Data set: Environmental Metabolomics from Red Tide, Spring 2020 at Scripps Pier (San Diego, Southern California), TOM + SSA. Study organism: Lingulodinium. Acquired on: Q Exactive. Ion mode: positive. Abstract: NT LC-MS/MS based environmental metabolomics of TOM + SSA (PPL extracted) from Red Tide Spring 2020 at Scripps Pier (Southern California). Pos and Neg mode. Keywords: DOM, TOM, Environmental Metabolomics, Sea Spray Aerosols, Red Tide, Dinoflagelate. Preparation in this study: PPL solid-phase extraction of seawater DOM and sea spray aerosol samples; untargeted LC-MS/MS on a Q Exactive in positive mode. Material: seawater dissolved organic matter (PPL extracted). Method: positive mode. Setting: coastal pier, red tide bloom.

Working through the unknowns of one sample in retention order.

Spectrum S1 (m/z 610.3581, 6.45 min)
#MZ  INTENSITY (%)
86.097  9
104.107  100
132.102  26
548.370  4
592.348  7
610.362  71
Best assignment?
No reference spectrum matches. Candidate ion formulas, none certain: C32H52NO10+ (score 0.89, explains 89%). If C32H52NO10+: fragment formulas: 592.348 C32H50NO9+, 132.102 C6H14NO2+, 104.107 C5H14NO+, 86.097 C5H12N+.

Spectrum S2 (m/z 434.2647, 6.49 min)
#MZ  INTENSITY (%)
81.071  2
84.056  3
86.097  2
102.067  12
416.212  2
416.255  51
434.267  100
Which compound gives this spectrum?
Likely formula C23H35N3O5 ([M+H]+, ion C23H36N3O5+).
Peak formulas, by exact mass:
  81.071 = C6H9+
  84.056 = C3H6N3+
  86.097 = C5H12N+
  102.067 = C3H8N3O+
  416.255 = C23H34N3O4+ loss of H2O
  434.267 = C23H36N3O5+ precursor

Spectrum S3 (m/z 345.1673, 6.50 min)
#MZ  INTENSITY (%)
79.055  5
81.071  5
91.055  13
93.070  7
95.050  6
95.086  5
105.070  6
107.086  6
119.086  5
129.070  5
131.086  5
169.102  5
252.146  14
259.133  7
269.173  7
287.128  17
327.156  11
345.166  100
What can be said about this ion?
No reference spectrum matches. No confident formula. Low-mass fragments fit 169.102 C13H13+, 131.086 C10H11+, 129.070 C10H9+, 119.086 C9H11+, 107.086 C8H11+, 105.070 C8H9+, 95.086 C7H11+, 95.050 C6H7O+, 93.070 C7H9+, 91.055 C7H7+. Commonly read as 91.055 (benzyl or tropylium), though other structures fit.

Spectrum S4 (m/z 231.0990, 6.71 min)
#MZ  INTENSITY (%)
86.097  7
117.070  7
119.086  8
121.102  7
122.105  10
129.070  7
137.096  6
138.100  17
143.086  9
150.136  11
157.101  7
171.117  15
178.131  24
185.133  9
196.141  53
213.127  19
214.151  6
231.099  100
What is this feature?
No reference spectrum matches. No confident formula. Low-mass fragments fit 137.096 C9H13O+, 121.102 C9H13+, 119.086 C9H11+, 117.070 C9H9+.

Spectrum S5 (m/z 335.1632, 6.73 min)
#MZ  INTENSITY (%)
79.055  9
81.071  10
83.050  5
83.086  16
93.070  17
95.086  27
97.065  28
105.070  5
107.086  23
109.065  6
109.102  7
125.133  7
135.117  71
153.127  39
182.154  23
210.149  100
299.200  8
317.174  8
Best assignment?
[M+H]+ of C14H26N2O5S; best candidate, uncertain: CCCCCCCC=CC(=O)NCC(=O)NCCS(=O)(=O)O. This scan alone may not settle the call.
Peak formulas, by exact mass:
  79.055 = C6H7+
  81.071 = C6H9+
  83.050 = C5H7O+
  83.086 = C6H11+
  93.070 = C7H9+
  95.086 = C7H11+
  97.065 = C6H9O+
  105.070 = C8H9+
  107.086 = C8H11+
  109.065 = C7H9O+
  109.102 = C8H13+
  125.133 = C9H17+
  135.117 = C10H15+
  153.127 = C10H17O+
  182.154 = C11H20NO+
  210.149 = C12H20NO2+
Structure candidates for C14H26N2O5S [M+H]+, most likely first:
  CCCCCCCC=CC(=O)NCC(=O)NCCS(=O)(=O)O: 65%
  not listed: 35%

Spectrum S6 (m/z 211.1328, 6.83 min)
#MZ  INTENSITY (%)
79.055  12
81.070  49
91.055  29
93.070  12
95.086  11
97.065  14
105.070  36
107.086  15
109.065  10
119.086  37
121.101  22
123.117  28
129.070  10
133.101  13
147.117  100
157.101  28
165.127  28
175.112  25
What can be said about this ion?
A weak lead: FA 12:2;O2, C12H20O4, [M+H-H2O]+.
Peak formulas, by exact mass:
  79.055 = C6H7+
  81.070 = C6H9+
  91.055 = C7H7+
  93.070 = C7H9+
  95.086 = C7H11+
  97.065 = C6H9O+
  105.070 = C8H9+
  107.086 = C8H11+
  109.065 = C7H9O+
  119.086 = C9H11+ loss of C3H8O3
  121.101 = C9H13+ loss of C3H6O3
  123.117 = C9H15+ loss of C3H4O3
  129.070 = C10H9+ loss of C2H10O3
  133.101 = C10H13+ loss of C2H6O3
  147.117 = C11H15+ loss of CH2O2 + H2O
  157.101 = C12H13+ loss of 3 H2O
  165.127 = C11H17O+ loss of CH2O2
  175.112 = C12H15O+ loss of 2 H2O

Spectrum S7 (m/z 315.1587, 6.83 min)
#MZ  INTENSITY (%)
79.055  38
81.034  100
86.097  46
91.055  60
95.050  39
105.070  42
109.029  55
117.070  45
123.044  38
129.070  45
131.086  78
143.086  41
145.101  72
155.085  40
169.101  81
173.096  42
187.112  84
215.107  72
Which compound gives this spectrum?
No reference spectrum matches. No confident formula. Neutral losses: C6H10O4 to 169.101. Low-mass fragments fit 169.101 C13H13+, 155.085 C12H11+, 145.101 C11H13+, 143.086 C11H11+, 131.086 C10H11+, 129.070 C10H9+, 123.044 C7H7O2+, 117.070 C9H9+, 109.029 C6H5O2+, 105.070 C8H9+, 95.050 C6H7O+, 91.055 C7H7+, 86.097 C5H12N+. Commonly read as 91.055 (benzyl or tropylium), 86.097 (leucine or isoleucine immonium), though other structures fit.

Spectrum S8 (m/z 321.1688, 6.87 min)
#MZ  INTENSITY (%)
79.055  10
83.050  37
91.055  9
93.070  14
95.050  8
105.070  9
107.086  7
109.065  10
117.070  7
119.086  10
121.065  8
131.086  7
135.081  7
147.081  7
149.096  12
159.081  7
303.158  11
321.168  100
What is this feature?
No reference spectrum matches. No confident formula. Neutral losses: H2O to 303.158. Low-mass fragments fit 149.096 C10H13O+, 135.081 C9H11O+, 131.086 C10H11+, 121.065 C8H9O+, 119.086 C9H11+, 117.070 C9H9+, 109.065 C7H9O+, 107.086 C8H11+, 105.070 C8H9+, 95.050 C6H7O+, 93.070 C7H9+, 91.055 C7H7+. Commonly read as 91.055 (benzyl or tropylium), though other structures fit.
